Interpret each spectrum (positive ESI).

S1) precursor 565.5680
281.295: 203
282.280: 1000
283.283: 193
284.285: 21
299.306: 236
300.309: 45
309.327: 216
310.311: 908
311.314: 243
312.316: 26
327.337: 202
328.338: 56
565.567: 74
[M+H]+ of C36H72N2O2; probably N-[2-(hexadecanoylamino)ethyl]octadecanamide, CCCCCCCCCCCCCCCCCC(=O)NCCNC(=O)CCCCCCCCCCCCCCC or a near isomer. Class: Fatty Acyls. (p = 0.73). Eluted at 9.7 min.
Structure candidates for C36H72N2O2 [M+H]+, most likely first: N-[2-(hexadecanoylamino)ethyl]octadecanamide, CCCCCCCCCCCCCCCCCC(=O)NCCNC(=O)CCCCCCCCCCCCCCC, p=73%; something else, p=27%
Peak formulas, by exact mass: 281.295 = C18H37N2+; 282.280 = C18H36NO+; 299.306 = C18H39N2O+; 309.327 = C20H41N2+; 310.311 = C20H40NO+; 327.337 = C20H43N2O+; 565.567 = C36H73N2O2+ (precursor)

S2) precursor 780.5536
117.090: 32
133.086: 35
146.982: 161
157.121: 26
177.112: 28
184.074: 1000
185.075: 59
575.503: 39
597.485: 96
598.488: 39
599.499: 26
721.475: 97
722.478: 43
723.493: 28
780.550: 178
Tentative composition C42H80NNaO8P+. Class: Glycerophospholipids. (p = 0.62). Eluted at 9.5 min.
Peak formulas, by exact mass: 146.982 = C2H5NaO4P+; 721.475 = C39H71NaO8P+; 780.550 = C42H80NNaO8P+ (precursor)

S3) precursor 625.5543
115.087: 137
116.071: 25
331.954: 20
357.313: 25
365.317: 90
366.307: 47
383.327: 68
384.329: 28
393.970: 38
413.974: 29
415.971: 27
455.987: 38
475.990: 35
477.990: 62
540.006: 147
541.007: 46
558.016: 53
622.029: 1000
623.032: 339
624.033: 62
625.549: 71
Composition C37H73N2O5+; not identified further. Some main peaks are unassigned, so the spectrum may be mixed. Eluted at 9.1 min.

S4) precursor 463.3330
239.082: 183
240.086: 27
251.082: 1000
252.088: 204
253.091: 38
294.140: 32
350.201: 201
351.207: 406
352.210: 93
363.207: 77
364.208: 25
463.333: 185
[M+H]+ of C30H42N2O2; a weak lead is 1,4-bis(octylamino)anthracene-9,10-dione, CCCCCCCCNc1ccc(NCCCCCCCC)c2c1C(=O)c1ccccc1C2=O or something close to it. Class: Anthracenes. (p = 0.52). Eluted at 10.2 min.
Structure candidates for C30H42N2O2 [M+H]+, most likely first: 1,4-bis(octylamino)anthracene-9,10-dione, CCCCCCCCNc1ccc(NCCCCCCCC)c2c1C(=O)c1ccccc1C2=O, p=26%; 1,4-bis(2-ethylhexylamino)anthracene-9,10-dione, CCCCC(CC)CNc1ccc(NCC(CC)CCCC)c2c1C(=O)c1ccccc1C2=O, p=26%; something else, p=48%
Peak formulas, by exact mass: 239.082 = C14H11N2O2+; 251.082 = C15H11N2O2+; 350.201 = C22H26N2O2+•; 351.207 = C22H27N2O2+; 363.207 = C23H27N2O2+; 463.333 = C30H43N2O2+ (precursor)

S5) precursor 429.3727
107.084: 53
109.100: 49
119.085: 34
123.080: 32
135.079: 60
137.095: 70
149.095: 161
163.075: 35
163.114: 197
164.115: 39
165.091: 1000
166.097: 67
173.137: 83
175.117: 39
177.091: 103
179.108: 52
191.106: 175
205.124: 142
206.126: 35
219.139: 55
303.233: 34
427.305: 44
Composition C29H49O2+; not identified further. Class: Prenol lipids. A better scan would help confirm this. (p = 0.94). Eluted at 9.9 min.
Structure candidates for C29H48O2 [M+H]+, most likely first: C=C(C)CCCC(C)CCCC(C)CCCC1(C)CCc2c(C)c(O)c(C)c(C)c2O1, p=30%; C=C(C)C(CCC(C)CCCC(C)C)CCC1(C)CCc2c(C)c(O)c(C)c(C)c2O1, p=3%; something else, p=67%
Peak formulas, by exact mass: 109.100 = C8H13+; 165.091 = C10H13O2+; 177.091 = C11H13O2+; 191.106 = C12H15O2+; 219.139 = C14H19O2+

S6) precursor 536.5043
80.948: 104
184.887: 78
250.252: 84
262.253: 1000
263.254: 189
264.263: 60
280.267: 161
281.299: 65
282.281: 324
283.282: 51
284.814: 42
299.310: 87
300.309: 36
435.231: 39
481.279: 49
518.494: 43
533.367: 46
A weak lead: Cer 34:2;O2, C34H65NO3, [M+H]+. This ion alone may not settle the call. (p = 0.53). Eluted at 10.2 min.
Peak formulas, by exact mass: 250.252 = C17H32N+; 262.253 = C18H32N+; 518.494 = C34H64NO2+

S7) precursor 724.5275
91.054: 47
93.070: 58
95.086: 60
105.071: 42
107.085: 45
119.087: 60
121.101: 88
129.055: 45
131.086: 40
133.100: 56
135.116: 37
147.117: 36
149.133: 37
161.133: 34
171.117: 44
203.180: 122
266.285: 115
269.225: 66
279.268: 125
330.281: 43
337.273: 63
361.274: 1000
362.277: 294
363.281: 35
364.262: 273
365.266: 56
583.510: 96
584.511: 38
A weak lead: PE O-36:5, C41H74NO7P, [M+H]+. (p = 0.55). Eluted at 9.7 min.
Peak formulas, by exact mass: 91.054 = C7H7+; 93.070 = C7H9+; 95.086 = C7H11+; 105.071 = C8H9+; 107.085 = C8H11+; 121.101 = C9H13+; 129.055 = C6H9O3+; 131.086 = C10H11+; 171.117 = C13H15+; 203.180 = C15H23+; 266.285 = C18H36N+; 269.225 = C20H29+; 279.268 = C19H35O+; 330.281 = C22H36NO+; 337.273 = C21H37O3+; 361.274 = C23H37O3+; 364.262 = C18H39NO4P+; 583.510 = C39H67O3+

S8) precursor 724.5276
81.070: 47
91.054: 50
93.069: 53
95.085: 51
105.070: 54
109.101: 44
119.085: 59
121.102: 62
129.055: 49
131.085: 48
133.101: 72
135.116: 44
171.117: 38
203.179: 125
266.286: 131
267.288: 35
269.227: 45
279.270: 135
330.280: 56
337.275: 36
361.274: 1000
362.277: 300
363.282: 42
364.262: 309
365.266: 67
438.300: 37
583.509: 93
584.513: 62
A weak lead: PE O-36:5, C41H74NO7P, [M+H]+. (p = 0.55). Eluted at 9.7 min.
Peak formulas, by exact mass: 81.070 = C6H9+; 91.054 = C7H7+; 93.069 = C7H9+; 95.085 = C7H11+; 105.070 = C8H9+; 109.101 = C8H13+; 119.085 = C9H11+; 121.102 = C9H13+; 129.055 = C6H9O3+; 131.085 = C10H11+; 135.116 = C10H15+; 203.179 = C15H23+; 269.227 = C20H29+; 279.270 = C19H35O+; 330.280 = C22H36NO+; 361.274 = C23H37O3+; 364.262 = C18H39NO4P+; 583.509 = C39H67O3+

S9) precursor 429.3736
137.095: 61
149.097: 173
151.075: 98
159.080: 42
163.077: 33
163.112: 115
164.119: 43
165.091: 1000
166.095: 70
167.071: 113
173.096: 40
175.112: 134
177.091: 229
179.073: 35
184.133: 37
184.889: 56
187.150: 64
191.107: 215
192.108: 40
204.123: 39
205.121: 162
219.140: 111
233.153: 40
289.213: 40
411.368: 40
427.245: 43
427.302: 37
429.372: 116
Tentative composition C29H49O2+. (p = 0.58). Eluted at 10.0 min.
Structure candidates, most likely first: Cc1c(C)c2c(c(C)c1O)C=CC(C)(CCCC(C)CCCC(C)CCCC(C)C)O2 as [M+H]+, p=30%; Tocopherylquinone, CC1=C(C)C(=O)C(CCC(C)(O)CCCC(C)CCCC(C)CCCC(C)C)=C(C)C1=O as [M+H-H2O]+, p=7%; something else, p=63%
Peak formulas, by exact mass: 149.097 = C10H13O+; 151.075 = C9H11O2+; 159.080 = C11H11O+; 163.112 = C11H15O+; 165.091 = C10H13O2+; 175.112 = C12H15O+; 177.091 = C11H13O2+; 191.107 = C12H15O2+; 429.372 = C29H49O2+ (precursor)

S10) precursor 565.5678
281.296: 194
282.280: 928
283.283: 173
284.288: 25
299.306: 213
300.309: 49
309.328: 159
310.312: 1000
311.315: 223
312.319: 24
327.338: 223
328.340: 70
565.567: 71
[M+H]+ of C36H72N2O2; probably N-[2-(hexadecanoylamino)ethyl]octadecanamide, CCCCCCCCCCCCCCCCCC(=O)NCCNC(=O)CCCCCCCCCCCCCCC or a near isomer. Class: Fatty Acyls. (p = 0.73). Eluted at 9.7 min.
Structure candidates for C36H72N2O2 [M+H]+, most likely first: N-[2-(hexadecanoylamino)ethyl]octadecanamide, CCCCCCCCCCCCCCCCCC(=O)NCCNC(=O)CCCCCCCCCCCCCCC, p=73%; something else, p=27%
Peak formulas, by exact mass: 281.296 = C18H37N2+; 282.280 = C18H36NO+; 299.306 = C18H39N2O+; 309.328 = C20H41N2+; 310.312 = C20H40NO+; 327.338 = C20H43N2O+; 565.567 = C36H73N2O2+ (precursor)

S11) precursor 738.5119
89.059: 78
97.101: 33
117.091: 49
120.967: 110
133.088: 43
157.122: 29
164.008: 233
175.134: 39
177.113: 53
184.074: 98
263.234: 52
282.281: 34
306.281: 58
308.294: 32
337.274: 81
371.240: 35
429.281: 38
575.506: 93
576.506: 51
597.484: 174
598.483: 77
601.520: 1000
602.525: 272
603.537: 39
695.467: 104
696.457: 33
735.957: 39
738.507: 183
Tentative composition C41H73NO8P+. A better scan would help confirm this. (p = 0.70). Eluted at 9.6 min.
Peak formulas, by exact mass: 117.091 = C6H13O2+; 184.074 = C5H15NO4P+; 337.274 = C21H37O3+; 601.520 = C39H69O4+; 695.467 = C39H68O8P+; 738.507 = C41H73NO8P+ (precursor)

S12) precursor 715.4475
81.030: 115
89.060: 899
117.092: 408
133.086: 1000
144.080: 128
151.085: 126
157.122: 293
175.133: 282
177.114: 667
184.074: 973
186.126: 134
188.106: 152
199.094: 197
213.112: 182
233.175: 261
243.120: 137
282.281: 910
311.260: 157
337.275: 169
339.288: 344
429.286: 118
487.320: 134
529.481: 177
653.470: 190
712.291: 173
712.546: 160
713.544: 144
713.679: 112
Low-mass fragments fit 89.060 C4H9O2+. Possible markers: 89.060 (polyethylene glycol unit). Eluted at 8.7 min.

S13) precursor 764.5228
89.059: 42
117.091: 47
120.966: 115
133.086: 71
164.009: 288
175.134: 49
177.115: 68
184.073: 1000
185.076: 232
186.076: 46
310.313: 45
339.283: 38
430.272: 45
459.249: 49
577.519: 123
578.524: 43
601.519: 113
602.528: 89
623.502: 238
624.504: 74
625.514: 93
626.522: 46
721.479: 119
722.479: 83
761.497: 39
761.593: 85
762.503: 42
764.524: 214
Tentative composition C41H76NNaO8P+. Class: Glycerophospholipids. (p = 0.58). Eluted at 9.7 min.
Peak formulas, by exact mass: 117.091 = C6H13O2+; 164.009 = C2H8NNaO4P+; 175.134 = C9H19O3+; 430.272 = C22H41NO5P+; 721.479 = C39H71NaO8P+; 764.524 = C41H76NNaO8P+ (precursor)

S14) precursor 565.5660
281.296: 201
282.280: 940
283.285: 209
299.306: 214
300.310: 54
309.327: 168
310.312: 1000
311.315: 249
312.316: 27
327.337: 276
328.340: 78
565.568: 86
Composition C36H73N2O2+; not identified further. (p = 1.00). Eluted at 9.7 min.
Peak formulas, by exact mass: 281.296 = C18H37N2+; 282.280 = C18H36NO+; 299.306 = C18H39N2O+; 309.327 = C20H41N2+; 327.337 = C20H43N2O+; 565.568 = C36H73N2O2+ (precursor)

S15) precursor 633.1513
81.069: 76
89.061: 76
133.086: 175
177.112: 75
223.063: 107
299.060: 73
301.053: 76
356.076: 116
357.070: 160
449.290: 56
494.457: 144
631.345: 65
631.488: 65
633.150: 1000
Reads as siloxane background ion. A better scan would help confirm this. (p = 0.93). Eluted at 8.9 min.

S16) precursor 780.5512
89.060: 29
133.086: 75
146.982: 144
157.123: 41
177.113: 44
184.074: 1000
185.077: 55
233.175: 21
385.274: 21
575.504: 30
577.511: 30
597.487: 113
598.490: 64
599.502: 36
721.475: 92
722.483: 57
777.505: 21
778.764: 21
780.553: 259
Tentative composition C42H80NNaO8P+. Class: Glycerophospholipids. (p = 0.62). Eluted at 9.4 min.
Peak formulas, by exact mass: 146.982 = C2H5NaO4P+; 157.123 = C9H17O2+; 721.475 = C39H71NaO8P+; 780.553 = C42H80NNaO8P+ (precursor)

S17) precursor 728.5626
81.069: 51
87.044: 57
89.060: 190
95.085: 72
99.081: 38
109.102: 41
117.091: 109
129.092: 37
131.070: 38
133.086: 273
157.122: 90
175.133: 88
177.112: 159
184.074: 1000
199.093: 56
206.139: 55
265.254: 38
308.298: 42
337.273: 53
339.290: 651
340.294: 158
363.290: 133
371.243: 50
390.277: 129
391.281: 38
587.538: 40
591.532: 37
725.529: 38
Tentative composition C41H79NO7P+. A better scan would help confirm this. (p = 0.89). Eluted at 8.7 min.
Peak formulas, by exact mass: 87.044 = C4H7O2+; 95.085 = C7H11+; 109.102 = C8H13+; 117.091 = C6H13O2+; 157.122 = C9H17O2+; 175.133 = C9H19O3+; 184.074 = C5H15NO4P+; 206.139 = C9H20NO4+; 337.273 = C21H37O3+; 339.290 = C21H39O3+; 363.290 = C23H39O3+; 390.277 = C20H41NO4P+; 587.538 = C39H71O3+

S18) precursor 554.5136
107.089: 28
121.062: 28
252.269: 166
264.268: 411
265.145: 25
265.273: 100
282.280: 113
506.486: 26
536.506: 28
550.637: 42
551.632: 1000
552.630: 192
Composition C34H68NO4+; not identified further. Some main peaks are unassigned, so the spectrum may be mixed. Eluted at 10.3 min.

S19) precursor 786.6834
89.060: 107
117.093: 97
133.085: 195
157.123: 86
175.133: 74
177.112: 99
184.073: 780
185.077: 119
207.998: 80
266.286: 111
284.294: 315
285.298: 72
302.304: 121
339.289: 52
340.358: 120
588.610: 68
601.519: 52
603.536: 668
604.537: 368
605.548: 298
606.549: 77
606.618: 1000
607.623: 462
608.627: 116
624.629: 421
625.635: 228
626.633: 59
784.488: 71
Neutral losses: C6H10O5 to 624.629, C6H12O6 to 606.618. Low-mass fragments fit 89.060 C4H9O2+. Eluted at 9.0 min.

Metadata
Organism: Homo sapiens
MS platform: maXis
Extract: methanol
Time: time point 2
Material: saliva
Treatment: after tooth brushing
Dataset: SEED - Saliva Metabolomics
